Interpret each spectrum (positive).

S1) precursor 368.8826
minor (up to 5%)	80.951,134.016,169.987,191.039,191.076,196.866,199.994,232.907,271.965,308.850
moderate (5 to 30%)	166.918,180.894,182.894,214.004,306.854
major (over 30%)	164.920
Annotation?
Likely inorganic or metal-containing ion. tR 0.6 min.

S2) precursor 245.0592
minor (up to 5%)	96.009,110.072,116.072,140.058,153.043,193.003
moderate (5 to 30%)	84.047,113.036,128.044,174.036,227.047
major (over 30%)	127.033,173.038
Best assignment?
Likely formula C9H12N2O4S ([M+H]+, ion C9H13N2O4S+). tR 1.1 min.
Assigned peaks: m/z 173.038 C6H9N2O2S+ loss of C3H4O2; m/z 127.033 C5H7N2S+; m/z 96.009 C4H2NO2+

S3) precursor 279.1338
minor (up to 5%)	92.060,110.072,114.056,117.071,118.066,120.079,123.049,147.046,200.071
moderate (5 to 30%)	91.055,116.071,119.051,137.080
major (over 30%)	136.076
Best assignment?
Likely tyrosyl-proline, NC(Cc1ccc(O)cc1)C(=O)N1CCCC1C(=O)O or a close isomer (C14H18N2O4, [M+H]+). Likely class: Carboxylic acids and derivatives. A better scan would help confirm this. tR 3.1 min.
Assigned peaks: m/z 136.076 C8H10NO+; m/z 116.071 C5H10NO2+; m/z 91.055 C7H7+
Candidates for C14H18N2O4 [M+H]+, with the chance of each: tyrosyl-proline, NC(Cc1ccc(O)cc1)C(=O)N1CCCC1C(=O)O (0.74); none of these (0.26)

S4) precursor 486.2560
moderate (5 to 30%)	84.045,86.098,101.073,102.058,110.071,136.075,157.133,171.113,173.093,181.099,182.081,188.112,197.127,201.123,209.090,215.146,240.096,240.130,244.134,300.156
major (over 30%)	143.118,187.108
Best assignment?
Small ions: 173.093 C7H13N2O3+, 171.113 C8H15N2O2+, 143.118 C7H15N2O+, 110.071 C5H8N3+, 84.045 C4H6NO+. tR 3.5 min.

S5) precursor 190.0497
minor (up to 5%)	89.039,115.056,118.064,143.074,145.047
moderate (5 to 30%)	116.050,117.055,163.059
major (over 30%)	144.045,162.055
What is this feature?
Likely Kynurenic acid, O=C(O)c1cc(=O)c2ccccc2[nH]1 (C10H7NO3, [M+H]+). Likely class: Quinolines and derivatives. tR 3.6 min.
Assigned peaks: m/z 162.055 C9H8NO2+ loss of CO; m/z 144.045 C9H6NO+ loss of CH2O2; m/z 116.050 C8H6N+ loss of C2H2O3; m/z 89.039 C7H5+
Candidates for C10H7NO3 [M+H]+, with the chance of each: Kynurenic acid, O=C(O)c1cc(=O)c2ccccc2[nH]1 (0.79); 8-hydroxy-2-quinolinecarboxylic acid, O=C(O)c1ccc2cccc(O)c2n1 (0.05); none of these (0.16)

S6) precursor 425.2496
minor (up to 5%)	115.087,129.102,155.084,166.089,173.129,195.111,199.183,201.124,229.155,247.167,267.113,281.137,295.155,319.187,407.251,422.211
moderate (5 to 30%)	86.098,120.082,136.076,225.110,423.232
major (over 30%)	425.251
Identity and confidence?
Small ions: 173.129 C8H17N2O2+, 136.076 C8H10NO+, 115.087 C5H11N2O+. Possible markers: 136.076 (tyrosine immonium). tR 4.1 min.

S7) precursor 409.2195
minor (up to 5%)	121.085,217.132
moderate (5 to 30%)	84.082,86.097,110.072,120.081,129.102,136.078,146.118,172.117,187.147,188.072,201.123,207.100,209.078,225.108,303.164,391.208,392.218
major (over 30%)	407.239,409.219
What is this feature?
Small ions: 146.118 C7H16NO2+, 129.102 C6H13N2O+, 120.081 C8H10N+, 86.097 C5H12N+. Possible markers: 120.081 (phenylalanine immonium), 86.097 (leucine or isoleucine immonium). tR 4.3 min.

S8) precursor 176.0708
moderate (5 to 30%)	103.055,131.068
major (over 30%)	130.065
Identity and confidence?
Likely Indole-3-acetic acid, O=C(O)Cc1c[nH]c2ccccc12 (C10H9NO2, [M+H]+). Likely class: Indoles and derivatives. tR 4.6 min.
Assigned peaks: m/z 130.065 C9H8N+ indolylmethyl (quinolinium); m/z 103.055 C8H7+ loss of C2H3NO2
Candidates for C10H9NO2 [M+H]+, with the chance of each: Indole-3-acetic acid, O=C(O)Cc1c[nH]c2ccccc12 (0.71); none of these (0.29)

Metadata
Organism or sample type: Kyphosus hawaiiensis
Instrument: maXis
Preparation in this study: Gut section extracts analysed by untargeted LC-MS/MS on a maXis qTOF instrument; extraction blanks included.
Treatment: wild diet
Material: hindgut
Setting: wild-caught
Study: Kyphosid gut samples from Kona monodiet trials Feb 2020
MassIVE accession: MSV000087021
